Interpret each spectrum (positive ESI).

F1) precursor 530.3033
{"mz": 383.234, "int": 21} C23H31N2O3+
{"mz": 340.668, "int": 6}
{"mz": 302.146, "int": 8}
{"mz": 286.169, "int": 12}
{"mz": 284.144, "int": 7} C21H18N+
{"mz": 274.157, "int": 5}
{"mz": 245.132, "int": 5} C19H17+
{"mz": 230.155, "int": 14} C15H20NO+
{"mz": 229.155, "int": 100} C11H21N2O3+
{"mz": 217.132, "int": 17}
{"mz": 215.139, "int": 7} C10H19N2O3+
{"mz": 183.151, "int": 6} C10H19N2O+
{"mz": 156.083, "int": 8}
{"mz": 155.080, "int": 24}
{"mz": 137.071, "int": 6} C7H9N2O+
{"mz": 127.091, "int": 21}
{"mz": 120.088, "int": 6}
{"mz": 70.069, "int": 8}
Identity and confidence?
[M+H]+ of C27H39N5O6; a weak lead is CCC(C)C(NC(=O)C1CCCN1C(=O)CNC(=O)C1CCCN1C(=O)C(N)Cc1ccccc1)C(=O)O or something close to it. Likely class: Polypeptides. Observed at 2.6 min.
Chance of each structure for C27H39N5O6 [M+H]+: CCC(C)C(NC(=O)C1CCCN1C(=O)CNC(=O)C1CCCN1C(=O)C(N)Cc1ccccc1)C(=O)O (0.36); CC(C)CC(NC(=O)C1CCCN1C(=O)CNC(=O)C1CCCN1C(=O)C(N)Cc1ccccc1)C(=O)O (in silico) (0.08); CCC(C)C(NC(=O)C1CCCN1C(=O)C(Cc1ccccc1)NC(=O)C1CCCN1C(=O)CN)C(=O)O (0.04); other (0.52)

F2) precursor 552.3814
{"mz": 439.281, "int": 4} C23H39N2O6+
{"mz": 429.701, "int": 3}
{"mz": 324.218, "int": 5} C18H30NO4+
{"mz": 265.115, "int": 3}
{"mz": 255.164, "int": 5} C8H23N4O5+
{"mz": 252.149, "int": 3}
{"mz": 230.158, "int": 11}
{"mz": 229.155, "int": 100} C11H21N2O3+
{"mz": 212.147, "int": 7}
{"mz": 211.143, "int": 66} C11H19N2O2+
{"mz": 183.147, "int": 24}
{"mz": 116.072, "int": 3}
{"mz": 86.097, "int": 8} C5H12N+
{"mz": 70.065, "int": 10} C4H8N+
Which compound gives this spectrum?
Ion C28H50N5O6+, likely [M+H]+ of C28H49N5O6; structure open. Observed at 3.0 min.
Chance of each structure for C28H49N5O6 [M+H]+: CC(C)CC(N)C(=O)N1CCCC1C(=O)NC(CC(C)C)C(=O)N1CCCC1C(=O)NC(CC(C)C)C(=O)O (0.15); CCC(C)C(N)C(=O)N1CCCC1C(=O)NC(C(=O)N1CCCC1C(=O)NC(C(=O)O)C(C)CC)C(C)CC (in silico) (0.03); other (0.82)

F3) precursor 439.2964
{"mz": 378.288, "int": 4}
{"mz": 326.208, "int": 25}
{"mz": 324.226, "int": 4} C17H30N3O3+
{"mz": 229.153, "int": 36} C11H21N2O3+
{"mz": 212.145, "int": 13}
{"mz": 211.143, "int": 57} C11H19N2O2+
{"mz": 184.149, "int": 8}
{"mz": 183.150, "int": 100} C10H19N2O+
{"mz": 167.148, "int": 4}
{"mz": 126.056, "int": 4}
{"mz": 116.074, "int": 7}
{"mz": 86.099, "int": 9}
{"mz": 70.065, "int": 7} C4H8N+
Best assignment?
Ion C22H39N4O5+, likely [M+H]+ of C22H38N4O5; structure open. This scan alone may not settle the call. Observed at 2.7 min.
Chance of each structure for C22H38N4O5 [M+H]+: CCC(C)C(N)C(=O)N1CCCC1C(=O)NC(CC(C)C)C(=O)N1CCCC1C(=O)O (in silico) (0.05); CC(C)CC(N)C(=O)N1CCCC1C(=O)NC(CC(C)C)C(=O)N1CCCC1C(=O)O (in silico) (0.04); CCC(C)C(NC(=O)C1CCCN1C(=O)C(N)CC(C)C)C(=O)N1CCCC1C(=O)O (in silico) (0.03); other (0.88)

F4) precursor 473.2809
{"mz": 377.230, "int": 7}
{"mz": 311.070, "int": 5}
{"mz": 307.025, "int": 5}
{"mz": 263.126, "int": 5} C15H19O4+
{"mz": 258.146, "int": 5} C11H20N3O4+
{"mz": 245.130, "int": 6}
{"mz": 230.159, "int": 21}
{"mz": 229.154, "int": 100} C11H21N2O3+
{"mz": 218.128, "int": 12} C12H16N3O+
{"mz": 217.134, "int": 43} C13H17N2O+
{"mz": 210.070, "int": 5}
{"mz": 206.089, "int": 8}
{"mz": 202.055, "int": 6}
{"mz": 179.134, "int": 7}
{"mz": 154.091, "int": 5}
{"mz": 120.082, "int": 11} C8H10N+
{"mz": 71.072, "int": 6}
{"mz": 70.068, "int": 8}
Best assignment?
Ion C25H37N4O5+, likely [M+H]+ of C25H36N4O5; structure open. Likely class: Polypeptides. This scan alone may not settle the call. Observed at 2.8 min.
Chance of each structure for C25H36N4O5 [M+H]+: CCC(C)C(NC(=O)C1CCCN1C(=O)C(Cc1ccccc1)NC(=O)C1CCCN1)C(=O)O (in silico) (0.15); CC(C)CC(NC(=O)C1CCCN1C(=O)C(Cc1ccccc1)NC(=O)C1CCCN1)C(=O)O (in silico) (0.03); other (0.82)

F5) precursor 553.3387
{"mz": 450.735, "int": 5}
{"mz": 439.184, "int": 8}
{"mz": 422.241, "int": 5}
{"mz": 360.188, "int": 8}
{"mz": 348.132, "int": 6}
{"mz": 327.211, "int": 22}
{"mz": 326.207, "int": 100}
{"mz": 325.190, "int": 5} C15H25N4O4+
{"mz": 230.158, "int": 10}
{"mz": 229.153, "int": 69} C11H21N2O3+
{"mz": 228.143, "int": 14} C9H18N5O2+
{"mz": 215.134, "int": 5}
{"mz": 213.127, "int": 7} C15H17O+
{"mz": 200.138, "int": 21} C9H18N3O2+
{"mz": 183.116, "int": 8} C14H15+
{"mz": 155.120, "int": 15}
{"mz": 120.086, "int": 5}
{"mz": 70.070, "int": 6}
Which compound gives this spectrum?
[M+H]+ of C26H44N6O7; a weak lead is CCC(C)C(NC(=O)C(N)CC(N)=O)C(=O)N1CCCC1C(=O)N1CCCC1C(=O)NC(CC(C)C)C(=O)O or something close to it. Likely class: Polypeptides. This scan alone may not settle the call. Observed at 2.7 min.
Chance of each structure for C26H44N6O7 [M+H]+: CCC(C)C(NC(=O)C(N)CC(N)=O)C(=O)N1CCCC1C(=O)N1CCCC1C(=O)NC(CC(C)C)C(=O)O (0.28); CCC(C)C(NC(=O)C1CCCN1C(=O)C1CCCN1C(=O)C(NC(=O)C(N)CC(N)=O)C(C)CC)C(=O)O (in silico) (0.08); other (0.64)

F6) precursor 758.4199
{"mz": 589.304, "int": 6}
{"mz": 588.306, "int": 18}
{"mz": 491.253, "int": 5}
{"mz": 387.237, "int": 4}
{"mz": 346.184, "int": 3}
{"mz": 345.186, "int": 9}
{"mz": 344.182, "int": 100}
{"mz": 326.171, "int": 3}
{"mz": 268.167, "int": 10}
{"mz": 247.127, "int": 5}
{"mz": 245.130, "int": 9}
{"mz": 229.121, "int": 4}
{"mz": 227.104, "int": 25}
{"mz": 217.133, "int": 16} C13H17N2O+
{"mz": 199.107, "int": 11} C9H15N2O3+
{"mz": 171.114, "int": 5} C8H15N2O2+
Best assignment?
Ion C37H56N7O10+, likely [M+H]+ of C37H55N7O10; structure open. Likely class: Carboxylic acids and derivatives. Observed at 2.8 min.
Chance of each structure for C37H55N7O10 [M+H]+: CC(NC(=O)C(N)C(C)C)C(=O)N1CCCC1C(=O)NC(Cc1ccccc1)C(=O)N1CCCC1C(=O)NC(CCC(=O)O)C(=O)NC(C(=O)O)C(C)C (in silico) (0.22); other (0.78)

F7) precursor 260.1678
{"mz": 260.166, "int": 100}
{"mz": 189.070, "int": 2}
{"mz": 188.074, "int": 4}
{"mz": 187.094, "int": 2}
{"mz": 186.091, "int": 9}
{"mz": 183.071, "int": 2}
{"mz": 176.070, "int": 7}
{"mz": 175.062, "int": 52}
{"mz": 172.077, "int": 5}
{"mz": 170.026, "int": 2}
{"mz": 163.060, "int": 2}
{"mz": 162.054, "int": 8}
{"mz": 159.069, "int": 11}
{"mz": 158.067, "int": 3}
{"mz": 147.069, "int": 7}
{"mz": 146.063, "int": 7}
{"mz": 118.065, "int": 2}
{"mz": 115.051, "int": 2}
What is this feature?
Reads as calcium adduct ion (CaC15H26N+). Observed at 3.5 min.

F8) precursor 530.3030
{"mz": 383.223, "int": 12}
{"mz": 348.168, "int": 5} C16H22N5O4+
{"mz": 337.218, "int": 5} C23H29O2+
{"mz": 302.155, "int": 6}
{"mz": 295.102, "int": 5} C12H15N4O5+
{"mz": 286.177, "int": 13}
{"mz": 285.142, "int": 5}
{"mz": 284.143, "int": 12}
{"mz": 245.132, "int": 15} C19H17+
{"mz": 243.148, "int": 5} C15H19N2O+
{"mz": 230.159, "int": 22}
{"mz": 229.156, "int": 100}
{"mz": 217.132, "int": 12} C13H17N2O+
{"mz": 173.128, "int": 5} C8H17N2O2+
{"mz": 155.082, "int": 36} C7H11N2O2+
{"mz": 127.086, "int": 11} C6H11N2O+
{"mz": 120.080, "int": 5} C8H10N+
{"mz": 70.068, "int": 7}
Which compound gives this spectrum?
[M+H]+ of C27H39N5O6; a weak lead is CCC(C)C(NC(=O)C1CCCN1C(=O)CNC(=O)C1CCCN1C(=O)C(N)Cc1ccccc1)C(=O)O or something close to it. Likely class: Polypeptides. This scan alone may not settle the call. Observed at 2.6 min.
Chance of each structure for C27H39N5O6 [M+H]+: CCC(C)C(NC(=O)C1CCCN1C(=O)CNC(=O)C1CCCN1C(=O)C(N)Cc1ccccc1)C(=O)O (0.33); CC(C)CC(NC(=O)C1CCCN1C(=O)CNC(=O)C1CCCN1C(=O)C(N)Cc1ccccc1)C(=O)O (in silico) (0.07); CCC(C)C(NC(=O)C1CCCN1C(=O)C(Cc1ccccc1)NC(=O)C1CCCN1C(=O)CN)C(=O)O (0.03); other (0.57)

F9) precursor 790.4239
{"mz": 790.422, "int": 15} C41H56N7O9+ (precursor)
{"mz": 562.261, "int": 7}
{"mz": 530.296, "int": 12}
{"mz": 505.248, "int": 8}
{"mz": 408.188, "int": 9}
{"mz": 399.199, "int": 8}
{"mz": 384.236, "int": 16}
{"mz": 383.228, "int": 100}
{"mz": 286.177, "int": 24}
{"mz": 261.120, "int": 13} C9H17N4O5+
{"mz": 245.126, "int": 8}
{"mz": 233.129, "int": 23} C13H17N2O2+
{"mz": 230.153, "int": 7}
{"mz": 229.151, "int": 53}
{"mz": 217.131, "int": 11}
{"mz": 155.083, "int": 14}
{"mz": 136.076, "int": 11} C8H10NO+
{"mz": 120.084, "int": 8}
What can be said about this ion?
Best ion formula, uncertain: C41H56N7O9+. This scan alone may not settle the call. Observed at 3.0 min.
Chance of each structure for C41H55N7O9 [M+H]+: CCC(C)C(NC(=O)C1CCCN1C(=O)CNC(=O)C1CCCN1C(=O)C(Cc1ccccc1)NC(=O)C1CCCN1C(=O)C(N)Cc1ccc(O)cc1)C(=O)O (0.36); other (0.64)

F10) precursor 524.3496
{"mz": 425.272, "int": 10} C21H37N4O5+
{"mz": 391.177, "int": 7}
{"mz": 385.137, "int": 7}
{"mz": 312.194, "int": 8} C15H26N3O4+
{"mz": 310.218, "int": 14}
{"mz": 286.174, "int": 7}
{"mz": 270.119, "int": 7} C10H16N5O4+
{"mz": 229.148, "int": 19}
{"mz": 217.131, "int": 7} C8H17N4O3+
{"mz": 215.140, "int": 26} C10H19N2O3+
{"mz": 213.160, "int": 13} C11H21N2O2+
{"mz": 198.130, "int": 11}
{"mz": 197.127, "int": 100}
{"mz": 185.170, "int": 26}
{"mz": 170.136, "int": 16}
{"mz": 169.134, "int": 80} C9H17N2O+
{"mz": 136.078, "int": 7}
{"mz": 130.059, "int": 7}
Identity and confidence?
[M+H]+ of C26H45N5O6; a weak lead is CC(C)CC(NC(=O)C(N)C(C)C)C(=O)N1CCCC1C(=O)NC(C(=O)N1CCCC1C(=O)O)C(C)C or something close to it. Likely class: Polypeptides. This scan alone may not settle the call. Observed at 2.6 min.
Chance of each structure for C26H45N5O6 [M+H]+: CC(C)CC(NC(=O)C(N)C(C)C)C(=O)N1CCCC1C(=O)NC(C(=O)N1CCCC1C(=O)O)C(C)C (0.50); CCC(C)C(NC(=O)C(N)C(C)C)C(=O)N1CCCC1C(=O)NC(C(=O)N1CCCC1C(=O)O)C(C)C (in silico) (0.03); other (0.47)

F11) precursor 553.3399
{"mz": 519.121, "int": 4}
{"mz": 477.218, "int": 3}
{"mz": 328.210, "int": 3}
{"mz": 327.208, "int": 17}
{"mz": 326.208, "int": 92}
{"mz": 325.187, "int": 6}
{"mz": 269.167, "int": 3}
{"mz": 244.124, "int": 7} C5H18N5O6+
{"mz": 230.156, "int": 12}
{"mz": 229.154, "int": 100} C11H21N2O3+
{"mz": 228.133, "int": 10} C10H18N3O3+
{"mz": 212.102, "int": 6}
{"mz": 201.145, "int": 5} C7H17N6O+
{"mz": 200.138, "int": 16}
{"mz": 195.107, "int": 7} C5H15N4O4+
{"mz": 167.084, "int": 6} C13H11+
{"mz": 155.121, "int": 6}
{"mz": 86.096, "int": 7} C5H12N+
Identity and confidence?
[M+H]+ of C26H44N6O7; a weak lead is CCC(C)C(NC(=O)C(N)CC(N)=O)C(=O)N1CCCC1C(=O)N1CCCC1C(=O)NC(CC(C)C)C(=O)O or something close to it. Likely class: Polypeptides. This scan alone may not settle the call. Observed at 2.6 min.
Chance of each structure for C26H44N6O7 [M+H]+: CCC(C)C(NC(=O)C(N)CC(N)=O)C(=O)N1CCCC1C(=O)N1CCCC1C(=O)NC(CC(C)C)C(=O)O (0.28); CCC(C)C(NC(=O)C1CCCN1C(=O)C1CCCN1C(=O)C(NC(=O)C(N)CC(N)=O)C(C)CC)C(=O)O (in silico) (0.08); other (0.64)

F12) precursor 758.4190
{"mz": 589.307, "int": 5}
{"mz": 588.300, "int": 17}
{"mz": 491.244, "int": 5}
{"mz": 471.225, "int": 3}
{"mz": 415.229, "int": 4}
{"mz": 387.237, "int": 7}
{"mz": 345.184, "int": 14}
{"mz": 344.181, "int": 100}
{"mz": 326.169, "int": 6}
{"mz": 269.160, "int": 4}
{"mz": 268.168, "int": 14}
{"mz": 247.129, "int": 4}
{"mz": 245.125, "int": 13} C9H17N4O4+
{"mz": 229.123, "int": 7}
{"mz": 227.104, "int": 28}
{"mz": 217.133, "int": 17} C13H17N2O+
{"mz": 199.106, "int": 9}
{"mz": 171.110, "int": 4}
Best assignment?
Ion C37H56N7O10+, likely [M+H]+ of C37H55N7O10; structure open. Likely class: Carboxylic acids and derivatives. Observed at 2.8 min.
Chance of each structure for C37H55N7O10 [M+H]+: CC(NC(=O)C(N)C(C)C)C(=O)N1CCCC1C(=O)NC(Cc1ccccc1)C(=O)N1CCCC1C(=O)NC(CCC(=O)O)C(=O)NC(C(=O)O)C(C)C (in silico) (0.22); other (0.78)

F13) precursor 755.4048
{"mz": 527.240, "int": 4}
{"mz": 442.251, "int": 6}
{"mz": 441.253, "int": 16}
{"mz": 440.250, "int": 58}
{"mz": 423.230, "int": 5}
{"mz": 413.203, "int": 3}
{"mz": 344.178, "int": 9}
{"mz": 343.196, "int": 10}
{"mz": 326.180, "int": 7}
{"mz": 316.149, "int": 9}
{"mz": 309.151, "int": 6}
{"mz": 230.156, "int": 10} C15H20NO+
{"mz": 229.156, "int": 100} C11H21N2O3+
{"mz": 213.106, "int": 9}
{"mz": 212.103, "int": 58} C9H14N3O3+
{"mz": 203.067, "int": 6}
{"mz": 184.111, "int": 7} C13H14N+
{"mz": 167.079, "int": 6}
Best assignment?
Ion C33H55N8O12+, likely [M+H]+ of C33H54N8O12; structure open. Observed at 2.6 min.

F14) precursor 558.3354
{"mz": 475.731, "int": 8}
{"mz": 474.702, "int": 7}
{"mz": 459.264, "int": 5} C24H35N4O5+
{"mz": 401.929, "int": 7}
{"mz": 362.198, "int": 6}
{"mz": 361.197, "int": 21}
{"mz": 360.192, "int": 99}
{"mz": 344.188, "int": 5} C20H26NO4+
{"mz": 296.199, "int": 5}
{"mz": 288.851, "int": 5}
{"mz": 264.137, "int": 18}
{"mz": 263.140, "int": 100}
{"mz": 213.133, "int": 8} C9H17N4O2+
{"mz": 195.114, "int": 19} C10H15N2O2+
{"mz": 185.120, "int": 5}
{"mz": 171.146, "int": 7}
{"mz": 167.112, "int": 8} C4H15N4O3+
{"mz": 141.108, "int": 5}
Best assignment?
Ion C29H44N5O6+, likely [M+H]+ of C29H43N5O6; structure open. This scan alone may not settle the call. Observed at 2.8 min.

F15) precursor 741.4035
{"mz": 741.397, "int": 34} C36H53N8O9+ (precursor)
{"mz": 513.287, "int": 12}
{"mz": 512.285, "int": 65}
{"mz": 485.296, "int": 15}
{"mz": 484.292, "int": 23}
{"mz": 440.245, "int": 14}
{"mz": 365.217, "int": 25}
{"mz": 337.224, "int": 28}
{"mz": 302.145, "int": 12}
{"mz": 245.128, "int": 14}
{"mz": 231.114, "int": 26}
{"mz": 230.113, "int": 100}
{"mz": 217.132, "int": 21}
{"mz": 213.085, "int": 12}
{"mz": 211.142, "int": 11}
{"mz": 183.148, "int": 32}
{"mz": 155.081, "int": 38} C7H11N2O2+
{"mz": 120.082, "int": 15} C8H10N+
Annotation?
[M+H]+ of C36H52N8O9; a weak lead is CCC(C)C(NC(=O)C1CCCN1C(=O)CNC(=O)C1CCCN1C(=O)C(N)Cc1ccccc1)C(=O)N1CCCC1C(=O)NC(CC(N)=O)C(=O)O or something close to it. Observed at 2.7 min.
Chance of each structure for C36H52N8O9 [M+H]+: CCC(C)C(NC(=O)C1CCCN1C(=O)CNC(=O)C1CCCN1C(=O)C(N)Cc1ccccc1)C(=O)N1CCCC1C(=O)NC(CC(N)=O)C(=O)O (0.62); CC(C)CC(NC(=O)C1CCCN1C(=O)CNC(=O)C1CCCN1C(=O)C(N)Cc1ccccc1)C(=O)N1CCCC1C(=O)NC(CC(N)=O)C(=O)O (in silico) (0.03); other (0.35)

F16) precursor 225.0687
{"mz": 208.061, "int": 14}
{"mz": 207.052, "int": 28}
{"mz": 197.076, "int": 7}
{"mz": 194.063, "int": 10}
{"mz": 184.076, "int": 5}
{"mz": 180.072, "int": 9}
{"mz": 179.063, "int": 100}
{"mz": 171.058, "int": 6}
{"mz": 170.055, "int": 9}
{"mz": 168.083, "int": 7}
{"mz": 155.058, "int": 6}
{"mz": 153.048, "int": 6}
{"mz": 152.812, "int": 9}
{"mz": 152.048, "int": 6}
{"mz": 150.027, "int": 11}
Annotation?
Ion formula C13H9N2O2+; adduct and structure open. This scan alone may not settle the call. Observed at 3.5 min.

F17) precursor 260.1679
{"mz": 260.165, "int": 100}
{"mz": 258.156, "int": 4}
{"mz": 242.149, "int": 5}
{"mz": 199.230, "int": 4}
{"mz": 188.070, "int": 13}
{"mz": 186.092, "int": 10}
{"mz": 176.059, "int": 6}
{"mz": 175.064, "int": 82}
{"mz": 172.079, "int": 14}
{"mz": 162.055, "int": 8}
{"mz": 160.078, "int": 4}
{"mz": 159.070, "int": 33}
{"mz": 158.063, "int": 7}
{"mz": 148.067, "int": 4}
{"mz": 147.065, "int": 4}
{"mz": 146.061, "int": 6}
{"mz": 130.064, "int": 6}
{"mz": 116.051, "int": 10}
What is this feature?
Reads as calcium adduct ion (CaC15H26N+). Observed at 3.5 min.

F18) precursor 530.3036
{"mz": 399.206, "int": 4}
{"mz": 383.225, "int": 12}
{"mz": 302.154, "int": 5}
{"mz": 286.176, "int": 14} C13H24N3O4+
{"mz": 284.142, "int": 6}
{"mz": 274.154, "int": 4}
{"mz": 245.128, "int": 10} C14H17N2O2+
{"mz": 230.155, "int": 8}
{"mz": 229.154, "int": 100} C11H21N2O3+
{"mz": 218.135, "int": 3}
{"mz": 217.133, "int": 14} C13H17N2O+
{"mz": 183.144, "int": 3}
{"mz": 156.083, "int": 5}
{"mz": 155.081, "int": 26} C7H11N2O2+
{"mz": 127.089, "int": 12}
{"mz": 120.083, "int": 10}
{"mz": 70.068, "int": 5}
Which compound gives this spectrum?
[M+H]+ of C27H39N5O6; a weak lead is CCC(C)C(NC(=O)C1CCCN1C(=O)CNC(=O)C1CCCN1C(=O)C(N)Cc1ccccc1)C(=O)O or something close to it. Likely class: Polypeptides. Observed at 2.7 min.
Chance of each structure for C27H39N5O6 [M+H]+: CCC(C)C(NC(=O)C1CCCN1C(=O)CNC(=O)C1CCCN1C(=O)C(N)Cc1ccccc1)C(=O)O (0.36); CC(C)CC(NC(=O)C1CCCN1C(=O)CNC(=O)C1CCCN1C(=O)C(N)Cc1ccccc1)C(=O)O (in silico) (0.08); CCC(C)C(NC(=O)C1CCCN1C(=O)C(Cc1ccccc1)NC(=O)C1CCCN1C(=O)CN)C(=O)O (0.04); other (0.52)

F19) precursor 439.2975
{"mz": 326.207, "int": 16} C16H28N3O4+
{"mz": 324.224, "int": 8} C17H30N3O3+
{"mz": 230.159, "int": 4}
{"mz": 229.156, "int": 38}
{"mz": 212.149, "int": 7}
{"mz": 211.144, "int": 100} C11H19N2O2+
{"mz": 184.153, "int": 5}
{"mz": 183.149, "int": 94} C10H19N2O+
{"mz": 116.073, "int": 13}
{"mz": 98.063, "int": 4}
{"mz": 86.096, "int": 15} C5H12N+
{"mz": 70.067, "int": 9}
Identity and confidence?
Ion C22H39N4O5+, likely [M+H]+ of C22H38N4O5; structure open. This scan alone may not settle the call. Observed at 2.6 min.

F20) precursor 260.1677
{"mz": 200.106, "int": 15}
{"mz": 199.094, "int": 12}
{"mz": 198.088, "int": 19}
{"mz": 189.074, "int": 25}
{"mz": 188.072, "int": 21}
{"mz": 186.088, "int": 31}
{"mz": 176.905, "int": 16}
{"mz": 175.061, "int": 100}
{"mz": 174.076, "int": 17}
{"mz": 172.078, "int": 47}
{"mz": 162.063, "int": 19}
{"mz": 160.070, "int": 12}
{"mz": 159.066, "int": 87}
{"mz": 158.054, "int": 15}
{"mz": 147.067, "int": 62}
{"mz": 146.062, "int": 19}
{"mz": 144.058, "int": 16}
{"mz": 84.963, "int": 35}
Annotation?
Reads as calcium adduct ion (CaC15H26N+). Observed at 3.3 min.

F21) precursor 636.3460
{"mz": 527.696, "int": 6}
{"mz": 431.182, "int": 7}
{"mz": 377.186, "int": 6}
{"mz": 376.654, "int": 6}
{"mz": 376.184, "int": 16}
{"mz": 371.163, "int": 6}
{"mz": 358.213, "int": 8}
{"mz": 279.135, "int": 16}
{"mz": 262.133, "int": 7}
{"mz": 261.127, "int": 100} C19H17O+
{"mz": 235.128, "int": 6} C9H19N2O5+
{"mz": 234.148, "int": 8} C14H20NO2+
{"mz": 233.130, "int": 52} C13H17N2O2+
{"mz": 229.156, "int": 6} C11H21N2O3+
{"mz": 171.079, "int": 7}
{"mz": 147.075, "int": 6}
{"mz": 136.082, "int": 9}
{"mz": 116.075, "int": 6}
Annotation?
Best ion formula, uncertain: C34H46N5O7+. This scan alone may not settle the call. Observed at 2.9 min.
Chance of each structure for C34H45N5O7 [M+H]+: CCC(C)C(NC(=O)C1CCCN1C(=O)C(N)Cc1ccc(O)cc1)C(=O)N1CCCC1C(=O)NC(Cc1ccccc1)C(=O)O (0.20); CCC(C)C(NC(=O)C1CCCN1C(=O)C(Cc1ccccc1)NC(=O)C1CCCN1C(=O)C(N)Cc1ccc(O)cc1)C(=O)O (0.15); other (0.65)

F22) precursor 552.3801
{"mz": 505.116, "int": 5}
{"mz": 440.966, "int": 5}
{"mz": 421.283, "int": 5}
{"mz": 350.705, "int": 5}
{"mz": 343.201, "int": 5} C15H27N4O5+
{"mz": 342.258, "int": 9} C21H32N3O+
{"mz": 324.230, "int": 13} C17H30N3O3+
{"mz": 312.206, "int": 5} C14H26N5O3+
{"mz": 309.177, "int": 5} C11H25N4O6+
{"mz": 230.153, "int": 18} C15H20NO+
{"mz": 229.155, "int": 100} C11H21N2O3+
{"mz": 223.146, "int": 6}
{"mz": 212.143, "int": 10} C15H18N+
{"mz": 211.147, "int": 49} C16H19+
{"mz": 183.149, "int": 53} C10H19N2O+
{"mz": 160.074, "int": 5}
{"mz": 86.100, "int": 7}
{"mz": 70.069, "int": 9}
Identity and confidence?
Ion C28H50N5O6+, likely [M+H]+ of C28H49N5O6; structure open. Observed at 3.0 min.
Chance of each structure for C28H49N5O6 [M+H]+: CC(C)CC(N)C(=O)N1CCCC1C(=O)NC(CC(C)C)C(=O)N1CCCC1C(=O)NC(CC(C)C)C(=O)O (0.15); CCC(C)C(N)C(=O)N1CCCC1C(=O)NC(C(=O)N1CCCC1C(=O)NC(C(=O)O)C(C)CC)C(C)CC (in silico) (0.03); other (0.82)

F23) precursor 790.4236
{"mz": 530.298, "int": 10}
{"mz": 505.255, "int": 7}
{"mz": 408.183, "int": 12}
{"mz": 390.191, "int": 5}
{"mz": 384.229, "int": 23}
{"mz": 383.228, "int": 100}
{"mz": 286.175, "int": 22}
{"mz": 261.116, "int": 14}
{"mz": 252.134, "int": 6} C12H18N3O3+
{"mz": 245.128, "int": 5} C14H17N2O2+
{"mz": 233.131, "int": 23} C18H17+
{"mz": 230.157, "int": 14}
{"mz": 229.153, "int": 61} C11H21N2O3+
{"mz": 217.135, "int": 9} C13H17N2O+
{"mz": 155.081, "int": 14} C7H11N2O2+
{"mz": 136.076, "int": 14} C8H10NO+
{"mz": 127.088, "int": 5} C6H11N2O+
{"mz": 120.081, "int": 5} C8H10N+
What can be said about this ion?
[M+H]+ of C41H55N7O9; a weak lead is CCC(C)C(NC(=O)C1CCCN1C(=O)CNC(=O)C1CCCN1C(=O)C(Cc1ccccc1)NC(=O)C1CCCN1C(=O)C(N)Cc1ccc(O)cc1)C(=O)O or something close to it. Observed at 3.0 min.
Chance of each structure for C41H55N7O9 [M+H]+: CCC(C)C(NC(=O)C1CCCN1C(=O)CNC(=O)C1CCCN1C(=O)C(Cc1ccccc1)NC(=O)C1CCCN1C(=O)C(N)Cc1ccc(O)cc1)C(=O)O (0.65); other (0.35)

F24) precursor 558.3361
{"mz": 361.192, "int": 18}
{"mz": 360.193, "int": 94} C19H26N3O4+
{"mz": 264.143, "int": 15}
{"mz": 263.140, "int": 100}
{"mz": 199.143, "int": 5} C10H19N2O2+
{"mz": 195.112, "int": 4}
{"mz": 171.149, "int": 8} C9H19N2O+
{"mz": 70.067, "int": 3}
Identity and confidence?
Likely CC(C)C(N)C(=O)NC(C(=O)N1CCCC1C(=O)N1CCCC1C(=O)NC(Cc1ccccc1)C(=O)O)C(C)C or a close isomer (C29H43N5O6, [M+H]+). Likely class: Polypeptides. Observed at 2.7 min.
Chance of each structure for C29H43N5O6 [M+H]+: CC(C)C(N)C(=O)NC(C(=O)N1CCCC1C(=O)N1CCCC1C(=O)NC(Cc1ccccc1)C(=O)O)C(C)C (0.79); other (0.21)

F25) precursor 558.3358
{"mz": 361.193, "int": 18}
{"mz": 360.193, "int": 100} C19H26N3O4+
{"mz": 264.143, "int": 18}
{"mz": 263.141, "int": 78}
{"mz": 195.118, "int": 6} C15H15+
{"mz": 171.148, "int": 7} C9H19N2O+
{"mz": 126.058, "int": 3}
{"mz": 70.068, "int": 4}
What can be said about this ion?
Likely CC(C)C(N)C(=O)NC(C(=O)N1CCCC1C(=O)N1CCCC1C(=O)NC(Cc1ccccc1)C(=O)O)C(C)C or a close isomer (C29H43N5O6, [M+H]+). Likely class: Polypeptides. Observed at 2.7 min.
Chance of each structure for C29H43N5O6 [M+H]+: CC(C)C(N)C(=O)NC(C(=O)N1CCCC1C(=O)N1CCCC1C(=O)NC(Cc1ccccc1)C(=O)O)C(C)C (0.79); other (0.21)

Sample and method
Species: Pseudomonas aeruginosa
Mass spectrometer: microTOF LC
Extract: ethyl acetate/methanol
Genotype: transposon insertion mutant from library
Strain: PA14
Dataset: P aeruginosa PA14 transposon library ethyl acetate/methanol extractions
